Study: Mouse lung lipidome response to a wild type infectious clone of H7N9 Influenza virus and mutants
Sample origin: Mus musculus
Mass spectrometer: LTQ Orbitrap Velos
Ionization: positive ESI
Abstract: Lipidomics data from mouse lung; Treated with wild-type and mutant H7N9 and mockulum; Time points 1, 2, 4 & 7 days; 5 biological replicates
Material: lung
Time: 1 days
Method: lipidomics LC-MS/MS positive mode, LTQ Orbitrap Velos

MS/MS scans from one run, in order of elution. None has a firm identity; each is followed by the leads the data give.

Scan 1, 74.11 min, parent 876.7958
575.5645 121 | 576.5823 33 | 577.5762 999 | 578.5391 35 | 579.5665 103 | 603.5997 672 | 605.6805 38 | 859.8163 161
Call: Ion formula C55H106NO6+; adduct and structure open. Class: Glycerolipids. This scan alone may not settle the call.
Peak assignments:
- 579.5665 = C38H75O3+

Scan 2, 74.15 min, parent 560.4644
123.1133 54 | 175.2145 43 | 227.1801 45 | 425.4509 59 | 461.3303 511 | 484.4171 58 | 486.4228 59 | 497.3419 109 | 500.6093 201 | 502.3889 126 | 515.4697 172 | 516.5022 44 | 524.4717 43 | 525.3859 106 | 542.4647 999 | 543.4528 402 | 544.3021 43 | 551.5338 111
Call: Tentative composition C35H62NO4+. This scan alone may not settle the call. Some main peaks are unassigned, so the spectrum may be mixed.

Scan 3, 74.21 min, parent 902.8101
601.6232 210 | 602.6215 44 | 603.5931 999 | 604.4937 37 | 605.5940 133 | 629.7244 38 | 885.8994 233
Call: Tentative composition C57H108NO6+.
Peak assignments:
- 602.6215 = C41H80NO+
- 601.6232 = C42H81O+

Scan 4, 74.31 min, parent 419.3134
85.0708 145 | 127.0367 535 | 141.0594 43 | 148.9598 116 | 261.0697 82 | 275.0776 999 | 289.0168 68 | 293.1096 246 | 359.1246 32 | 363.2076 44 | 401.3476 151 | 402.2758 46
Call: Ion formula C26H43O4+; adduct and structure open. This scan alone may not settle the call. Some main peaks are unassigned, so the spectrum may be mixed.

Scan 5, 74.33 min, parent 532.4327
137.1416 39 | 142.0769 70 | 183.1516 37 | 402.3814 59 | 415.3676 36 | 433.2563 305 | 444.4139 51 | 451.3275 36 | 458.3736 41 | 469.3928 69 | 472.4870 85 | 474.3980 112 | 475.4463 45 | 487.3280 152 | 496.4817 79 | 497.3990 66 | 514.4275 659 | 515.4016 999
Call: Tentative composition C33H58NO4+.

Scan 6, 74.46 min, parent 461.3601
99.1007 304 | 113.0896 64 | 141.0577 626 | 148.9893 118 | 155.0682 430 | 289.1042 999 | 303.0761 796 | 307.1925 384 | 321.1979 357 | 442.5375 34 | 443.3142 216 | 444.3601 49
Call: Ion formula C29H49O4+; adduct and structure open. This scan alone may not settle the call. Some main peaks are unassigned, so the spectrum may be mixed.

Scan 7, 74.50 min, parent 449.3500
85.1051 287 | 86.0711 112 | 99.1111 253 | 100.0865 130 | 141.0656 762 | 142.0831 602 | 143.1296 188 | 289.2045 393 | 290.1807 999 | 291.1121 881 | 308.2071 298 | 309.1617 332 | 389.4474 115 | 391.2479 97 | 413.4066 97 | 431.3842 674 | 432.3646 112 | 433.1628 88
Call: Fragments with one fitting formula: 141.0656 C6H9N2O2+, 100.0865 C4H10N3+. Formula: undetermined. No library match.

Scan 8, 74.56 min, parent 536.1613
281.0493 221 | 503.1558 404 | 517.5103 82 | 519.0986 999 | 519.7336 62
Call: Likely siloxane background ion. This scan alone may not settle the call.

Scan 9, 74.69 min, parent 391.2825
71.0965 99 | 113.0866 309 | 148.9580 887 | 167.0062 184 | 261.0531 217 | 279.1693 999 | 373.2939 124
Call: Tentative composition C24H39O4+. This scan alone may not settle the call. Some main peaks are unassigned, so the spectrum may be mixed.

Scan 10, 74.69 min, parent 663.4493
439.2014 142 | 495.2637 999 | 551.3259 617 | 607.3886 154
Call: [M+H]+ of C42H63O4P, probably Tris(2,4-di-tert-butylphenyl)phosphate, CC(C)(C)c1ccc(OP(=O)(Oc2ccc(C(C)(C)C)cc2C(C)(C)C)Oc2ccc(C(C)(C)C)cc2C(C)(C)C)c(C(C)(C)C)c1. Class: Organic phosphoric acids and derivatives.
Structure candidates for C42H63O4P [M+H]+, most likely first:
- Tris(2,4-di-tert-butylphenyl)phosphate, CC(C)(C)c1ccc(OP(=O)(Oc2ccc(C(C)(C)C)cc2C(C)(C)C)Oc2ccc(C(C)(C)C)cc2C(C)(C)C)c(C(C)(C)C)c1 (80%)
- tris(3,5-ditert-butylphenyl) phosphate, CC(C)(C)c1cc(OP(=O)(Oc2cc(C(C)(C)C)cc(C(C)(C)C)c2)Oc2cc(C(C)(C)C)cc(C(C)(C)C)c2)cc(C(C)(C)C)c1 (4%)
- none of these (16%)
Peak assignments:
- 607.3886 = C38H56O4P+ (C4H8 lost)
- 551.3259 = C34H48O4P+ (C8H16 lost)
- 495.2637 = C30H40O4P+ (C12H24 lost)
- 439.2014 = C26H32O4P+

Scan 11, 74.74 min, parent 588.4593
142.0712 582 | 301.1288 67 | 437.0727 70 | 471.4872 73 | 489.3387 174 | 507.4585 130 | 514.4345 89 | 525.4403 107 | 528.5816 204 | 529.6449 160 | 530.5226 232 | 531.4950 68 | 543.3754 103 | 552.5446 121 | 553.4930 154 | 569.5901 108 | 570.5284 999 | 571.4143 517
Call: Tentative composition C36H62NO5+. This scan alone may not settle the call.

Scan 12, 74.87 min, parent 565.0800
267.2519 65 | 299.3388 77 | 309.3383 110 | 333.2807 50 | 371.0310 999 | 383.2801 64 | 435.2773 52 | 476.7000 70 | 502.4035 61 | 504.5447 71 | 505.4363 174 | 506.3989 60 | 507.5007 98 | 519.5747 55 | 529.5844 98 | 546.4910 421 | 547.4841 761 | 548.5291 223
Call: Tentative composition C16H27N2O16P2+. This scan alone may not settle the call.

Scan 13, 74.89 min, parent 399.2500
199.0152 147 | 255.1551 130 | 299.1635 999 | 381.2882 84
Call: Ion formula C18H40O7P+; adduct and structure open. This scan alone may not settle the call.

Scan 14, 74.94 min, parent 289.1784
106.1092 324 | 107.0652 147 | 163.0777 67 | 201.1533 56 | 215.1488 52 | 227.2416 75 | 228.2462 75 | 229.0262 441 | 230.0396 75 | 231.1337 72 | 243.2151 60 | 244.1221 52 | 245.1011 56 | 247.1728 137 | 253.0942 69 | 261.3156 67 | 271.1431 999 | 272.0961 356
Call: Tentative composition C18H25O3+. This scan alone may not settle the call. Some main peaks are unassigned, so the spectrum may be mixed.

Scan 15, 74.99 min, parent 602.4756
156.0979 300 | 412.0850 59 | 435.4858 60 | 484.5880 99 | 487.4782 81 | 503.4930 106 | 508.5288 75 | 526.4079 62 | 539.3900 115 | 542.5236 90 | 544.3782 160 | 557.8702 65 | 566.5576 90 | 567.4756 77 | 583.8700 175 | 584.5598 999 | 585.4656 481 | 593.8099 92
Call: Tentative composition C37H64NO5+. This scan alone may not settle the call. Some main peaks are unassigned, so the spectrum may be mixed.

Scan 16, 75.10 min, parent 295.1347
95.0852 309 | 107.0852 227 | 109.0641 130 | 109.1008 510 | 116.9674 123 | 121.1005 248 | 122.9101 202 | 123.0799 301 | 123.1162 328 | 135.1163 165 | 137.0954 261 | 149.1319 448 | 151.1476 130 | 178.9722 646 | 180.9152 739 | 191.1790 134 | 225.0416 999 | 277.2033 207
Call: Fragments with one fitting formula: 151.1476 C11H19+, 149.1319 C11H17+, 135.1163 C10H15+, 123.1162 C9H15+, 123.0799 C8H11O+, 121.1005 C9H13+, 109.1008 C8H13+, 107.0852 C8H11+, 95.0852 C7H11+. Formula: undetermined. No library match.

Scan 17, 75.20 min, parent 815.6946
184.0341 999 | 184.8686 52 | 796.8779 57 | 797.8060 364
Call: Tentative composition C47H96N2O6P+. This scan alone may not settle the call. Some main peaks are unassigned, so the spectrum may be mixed.

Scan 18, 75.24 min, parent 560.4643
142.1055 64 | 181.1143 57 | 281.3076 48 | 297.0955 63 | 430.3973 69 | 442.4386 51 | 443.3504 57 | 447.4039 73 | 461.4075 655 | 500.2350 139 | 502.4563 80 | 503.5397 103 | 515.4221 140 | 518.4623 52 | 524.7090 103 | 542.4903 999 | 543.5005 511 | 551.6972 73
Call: Ion formula C35H62NO4+; adduct and structure open. This scan alone may not settle the call. Some main peaks are unassigned, so the spectrum may be mixed.

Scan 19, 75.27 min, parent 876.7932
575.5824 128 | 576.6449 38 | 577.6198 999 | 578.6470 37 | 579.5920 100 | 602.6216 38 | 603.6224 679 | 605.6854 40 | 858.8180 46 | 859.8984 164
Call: Ion formula C55H106NO6+; adduct and structure open. This scan alone may not settle the call.

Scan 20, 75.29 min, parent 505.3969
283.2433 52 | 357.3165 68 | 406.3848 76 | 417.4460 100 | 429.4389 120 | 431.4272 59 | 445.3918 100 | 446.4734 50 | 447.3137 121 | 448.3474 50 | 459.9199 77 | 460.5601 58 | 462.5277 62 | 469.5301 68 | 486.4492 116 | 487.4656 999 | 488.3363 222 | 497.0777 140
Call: Tentative composition C30H53N2O4+. This scan alone may not settle the call. Some main peaks are unassigned, so the spectrum may be mixed.

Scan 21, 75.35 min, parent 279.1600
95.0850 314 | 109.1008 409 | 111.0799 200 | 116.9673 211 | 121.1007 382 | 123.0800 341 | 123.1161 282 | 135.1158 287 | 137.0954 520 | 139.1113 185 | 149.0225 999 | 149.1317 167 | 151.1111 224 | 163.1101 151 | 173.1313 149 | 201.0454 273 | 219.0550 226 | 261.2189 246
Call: Fragments with one fitting formula: 173.1313 C13H17+, 151.1111 C10H15O+, 149.1317 C11H17+, 139.1113 C9H15O+, 135.1158 C10H15+, 123.1161 C9H15+, 123.0800 C8H11O+, 121.1007 C9H13+, 109.1008 C8H13+, 95.0850 C7H11+. Formula candidates: C13H27O4S+ 0.21. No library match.

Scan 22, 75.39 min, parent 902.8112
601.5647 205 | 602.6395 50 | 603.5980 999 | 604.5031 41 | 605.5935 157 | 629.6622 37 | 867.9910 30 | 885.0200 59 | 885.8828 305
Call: Tentative composition C57H108NO6+. This scan alone may not settle the call.

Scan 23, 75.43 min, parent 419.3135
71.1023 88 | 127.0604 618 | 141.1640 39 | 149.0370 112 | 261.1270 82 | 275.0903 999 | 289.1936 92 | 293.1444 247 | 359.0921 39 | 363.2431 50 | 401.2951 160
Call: Ion formula C26H43O4+; adduct and structure open. This scan alone may not settle the call. Some main peaks are unassigned, so the spectrum may be mixed.

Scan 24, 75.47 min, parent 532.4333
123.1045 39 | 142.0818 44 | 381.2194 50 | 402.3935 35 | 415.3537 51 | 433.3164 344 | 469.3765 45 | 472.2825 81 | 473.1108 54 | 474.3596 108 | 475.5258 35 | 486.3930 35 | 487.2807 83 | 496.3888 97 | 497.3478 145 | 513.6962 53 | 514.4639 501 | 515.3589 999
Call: Tentative composition C33H58NO4+. This scan alone may not settle the call. Some main peaks are unassigned, so the spectrum may be mixed.

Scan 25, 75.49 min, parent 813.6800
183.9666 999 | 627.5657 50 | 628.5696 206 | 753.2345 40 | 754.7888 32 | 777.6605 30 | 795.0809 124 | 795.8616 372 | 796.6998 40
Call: Tentative composition C47H94N2O6P+. This scan alone may not settle the call.
